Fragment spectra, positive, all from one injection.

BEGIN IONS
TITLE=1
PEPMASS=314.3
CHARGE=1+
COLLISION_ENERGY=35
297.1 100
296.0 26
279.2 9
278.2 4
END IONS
Tentative composition C18H36NO3+. This ion alone may not settle the call. RT 5242 s.

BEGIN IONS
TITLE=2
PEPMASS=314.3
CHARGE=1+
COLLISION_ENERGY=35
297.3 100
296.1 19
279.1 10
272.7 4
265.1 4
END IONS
Tentative composition C18H36NO3+. This ion alone may not settle the call. RT 5245 s.

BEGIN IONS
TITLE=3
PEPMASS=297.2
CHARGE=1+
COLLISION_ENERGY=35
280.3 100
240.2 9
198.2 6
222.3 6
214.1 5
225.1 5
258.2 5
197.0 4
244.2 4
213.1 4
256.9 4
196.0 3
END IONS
Tentative composition C18H33O3+. This scan alone may not settle the call. RT 5256 s.

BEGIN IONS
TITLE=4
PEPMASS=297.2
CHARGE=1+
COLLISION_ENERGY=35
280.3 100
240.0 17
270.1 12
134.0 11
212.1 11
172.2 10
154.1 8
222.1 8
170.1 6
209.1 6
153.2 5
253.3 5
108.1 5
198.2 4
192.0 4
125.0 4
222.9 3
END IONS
Tentative composition C18H33O3+. This scan alone may not settle the call. RT 5258 s.

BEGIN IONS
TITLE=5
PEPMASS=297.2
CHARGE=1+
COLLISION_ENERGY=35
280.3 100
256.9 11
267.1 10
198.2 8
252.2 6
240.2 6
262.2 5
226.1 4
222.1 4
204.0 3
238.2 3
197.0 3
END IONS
Tentative composition C18H33O3+. This scan alone may not settle the call. RT 5260 s.

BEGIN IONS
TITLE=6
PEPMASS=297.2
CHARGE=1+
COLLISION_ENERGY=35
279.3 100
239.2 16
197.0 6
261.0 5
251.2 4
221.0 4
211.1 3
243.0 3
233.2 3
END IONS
Tentative composition C18H33O3+. This scan alone may not settle the call. RT 5265 s.

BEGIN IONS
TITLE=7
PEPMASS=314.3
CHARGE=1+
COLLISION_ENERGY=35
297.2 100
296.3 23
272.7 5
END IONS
Tentative composition C18H36NO3+. This ion alone may not settle the call. RT 5266 s.

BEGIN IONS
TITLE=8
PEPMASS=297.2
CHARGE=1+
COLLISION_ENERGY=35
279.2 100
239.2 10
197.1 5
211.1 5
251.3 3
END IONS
Tentative composition C18H33O3+. This scan alone may not settle the call. RT 5267 s.

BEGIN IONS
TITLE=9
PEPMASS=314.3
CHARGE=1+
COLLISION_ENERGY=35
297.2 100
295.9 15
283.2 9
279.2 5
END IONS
Tentative composition C18H36NO3+. This ion alone may not settle the call. RT 5267 s.

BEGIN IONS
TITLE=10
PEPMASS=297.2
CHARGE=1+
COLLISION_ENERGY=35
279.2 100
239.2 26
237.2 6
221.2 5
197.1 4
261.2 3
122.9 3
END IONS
The ion is C18H33O3+. This scan alone may not settle the call. RT 5415 s.

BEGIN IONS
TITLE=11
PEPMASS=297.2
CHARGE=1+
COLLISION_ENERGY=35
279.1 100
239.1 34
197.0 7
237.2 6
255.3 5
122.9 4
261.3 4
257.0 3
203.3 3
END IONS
The ion is C18H33O3+. This scan alone may not settle the call. RT 5417 s.

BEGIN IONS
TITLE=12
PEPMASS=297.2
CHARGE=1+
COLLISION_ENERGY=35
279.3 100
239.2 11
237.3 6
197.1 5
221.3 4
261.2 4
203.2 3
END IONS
The ion is C18H33O3+. This scan alone may not settle the call. RT 5465 s.

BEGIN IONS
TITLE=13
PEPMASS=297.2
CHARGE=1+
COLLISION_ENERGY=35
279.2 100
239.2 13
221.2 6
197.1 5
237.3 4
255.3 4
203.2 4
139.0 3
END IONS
The ion is C18H33O3+. This scan alone may not settle the call. RT 5467 s.

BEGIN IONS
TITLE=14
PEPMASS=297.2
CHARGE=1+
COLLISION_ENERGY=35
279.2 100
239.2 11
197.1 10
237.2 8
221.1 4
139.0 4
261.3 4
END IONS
The ion is C18H33O3+. This scan alone may not settle the call. RT 5491 s.

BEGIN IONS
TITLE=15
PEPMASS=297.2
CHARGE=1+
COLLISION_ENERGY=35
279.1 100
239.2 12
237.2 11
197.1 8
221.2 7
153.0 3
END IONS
Tentative composition C18H33O3+. This scan alone may not settle the call. RT 5519 s.

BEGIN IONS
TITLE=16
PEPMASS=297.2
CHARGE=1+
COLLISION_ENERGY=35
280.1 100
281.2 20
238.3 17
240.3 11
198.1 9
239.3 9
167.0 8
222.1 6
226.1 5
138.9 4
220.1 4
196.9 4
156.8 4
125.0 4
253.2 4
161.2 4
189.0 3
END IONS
Tentative composition C18H33O3+. This scan alone may not settle the call. RT 5524 s.

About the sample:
Mass spectrometer: LTQ-FT (Thermo Fisher Scientific)
This injection: blank injection
Data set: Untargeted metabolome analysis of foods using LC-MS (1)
